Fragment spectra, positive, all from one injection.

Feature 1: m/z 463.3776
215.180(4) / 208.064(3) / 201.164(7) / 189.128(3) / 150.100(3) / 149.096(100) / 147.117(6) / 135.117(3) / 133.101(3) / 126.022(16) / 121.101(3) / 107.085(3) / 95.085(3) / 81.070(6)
Tentative composition C29H51O4+. Confidence 0.78. Retention time: 6.0 min.
Annotated peaks: 81.070 = C6H9+ | 147.117 = C11H15+ | 149.096 = C10H13O+ | 201.164 = C15H21+

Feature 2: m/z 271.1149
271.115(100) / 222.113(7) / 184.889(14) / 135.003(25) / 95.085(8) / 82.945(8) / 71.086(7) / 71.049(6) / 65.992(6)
By mass alone: 95.085 C7H11+, 71.086 C5H11+, 71.049 C4H7O+. No formula scored well. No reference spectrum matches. Retention time: 8.0 min.

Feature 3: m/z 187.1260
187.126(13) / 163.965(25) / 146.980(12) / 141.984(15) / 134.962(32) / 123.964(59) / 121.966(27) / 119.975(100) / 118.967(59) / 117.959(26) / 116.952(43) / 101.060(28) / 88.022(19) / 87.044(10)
Tentative composition C9H19N2S+. Much of the strong signal is not assigned to this ion. Retention time: 9.0 min.

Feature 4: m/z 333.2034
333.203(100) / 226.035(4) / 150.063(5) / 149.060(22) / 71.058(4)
Likely formula C18H30O4 ([M+Na]+, ion C18H30NaO4+). This scan alone may not settle the call. Confidence 0.72. Retention time: 5.9 min.
Annotated peaks: 149.060 = C9H9O2+ | 333.203 = precursor

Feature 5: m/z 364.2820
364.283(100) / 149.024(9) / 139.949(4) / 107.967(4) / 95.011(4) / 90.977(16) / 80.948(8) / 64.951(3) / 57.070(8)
Composition C20H39NNaO3+; not identified further. This ion alone may not settle the call. Retention time: 6.8 min.

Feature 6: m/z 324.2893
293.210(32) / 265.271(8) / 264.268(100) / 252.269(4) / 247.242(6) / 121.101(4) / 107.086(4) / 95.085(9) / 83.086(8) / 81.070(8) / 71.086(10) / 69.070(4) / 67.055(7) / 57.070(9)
Probably Cer 20:1;O2, C20H39NO3, as [M+H-H2O]+. Confidence 0.78. Retention time: 6.8 min.
Annotated peaks: 57.070 = C4H9+ | 67.055 = C5H7+ | 71.086 = C5H11+ | 81.070 = C6H9+ | 83.086 = C6H11+ | 95.085 = C7H11+ | 247.242 = C18H31+ (loss of C2H7NO2) | 252.269 = C17H34N+ (loss of C3H4O2) | 264.268 = C18H34N+ (loss of C2H4O2)

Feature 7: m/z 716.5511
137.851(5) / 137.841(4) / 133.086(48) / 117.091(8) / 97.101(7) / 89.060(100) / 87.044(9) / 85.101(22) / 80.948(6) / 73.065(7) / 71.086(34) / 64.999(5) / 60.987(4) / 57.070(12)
Tentatively CCCCCCCCCCCCCCOCCOCCOCCOCCOCCOCCOCCOCCOCCOCCOCCO or a related isomer (C36H74O12, [M+NH4]+). Class: Organooxygen compounds. Confidence 0.56. Retention time: 7.6 min.
Annotated peaks: 57.070 = C4H9+ | 71.086 = C5H11+ | 73.065 = C4H9O+ | 85.101 = C6H13+ | 87.044 = C4H7O2+ | 89.060 = C4H9O2+ | 97.101 = C7H13+ | 117.091 = C6H13O2+ | 133.086 = C6H13O3+
Chance of each structure for C36H74O12 [M+NH4]+: CCCCCCCCCCCCCCOCCOCCOCCOCCOCCOCCOCCOCCOCCOCCOCCO (0.56) | not listed (0.44)

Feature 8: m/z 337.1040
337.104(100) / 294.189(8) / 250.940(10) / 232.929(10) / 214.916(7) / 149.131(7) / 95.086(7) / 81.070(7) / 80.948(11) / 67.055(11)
Tentative composition C18H18NaO5+. This spectrum alone may not be enough to confirm it. Retention time: 6.1 min.

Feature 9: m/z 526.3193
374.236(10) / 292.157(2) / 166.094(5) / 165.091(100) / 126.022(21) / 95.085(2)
Likely formula C28H47NO6S ([M+H]+, ion C28H48NO6S+). Class: Prenol lipids. Confidence 0.90. Retention time: 6.1 min.
Annotated peaks: 126.022 = C2H8NO3S+ | 165.091 = C10H13O2+ | 374.236 = C19H36NO4S+
Chance of each structure for C28H47NO6S [M+H]+: Cc1c(C)c2c(c(C)c1O)CCC(C)(CCCC(C)CCCC(C)CCC(=O)NCCS(=O)(=O)O)O2 (in silico) (0.17) | not listed (0.83)

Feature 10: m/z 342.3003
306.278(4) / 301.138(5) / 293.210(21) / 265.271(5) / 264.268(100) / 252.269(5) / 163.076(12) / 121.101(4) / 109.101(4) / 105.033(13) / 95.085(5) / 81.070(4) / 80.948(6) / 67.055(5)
Probably Cer 20:1;O2, C20H39NO3, as [M+H]+. Confidence 0.78. Retention time: 6.8 min.
Annotated peaks: 67.055 = C5H7+ | 81.070 = C6H9+ | 95.085 = C7H11+ | 105.033 = C7H5O+ | 252.269 = C17H34N+ (loss of C3H6O3) | 264.268 = C18H34N+ (loss of C2H6O3) | 306.278 = C20H36NO+ (loss of 2 H2O)

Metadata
Organism: Mus musculus
MS platform: Q Exactive
Study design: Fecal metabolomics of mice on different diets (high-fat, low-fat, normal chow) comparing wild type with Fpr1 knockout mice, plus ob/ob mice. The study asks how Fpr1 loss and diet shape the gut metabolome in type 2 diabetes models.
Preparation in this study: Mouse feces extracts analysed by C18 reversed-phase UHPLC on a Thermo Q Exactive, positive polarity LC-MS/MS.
Material: feces
Medium: high-fat diet
Dataset: SEED - Fpr1
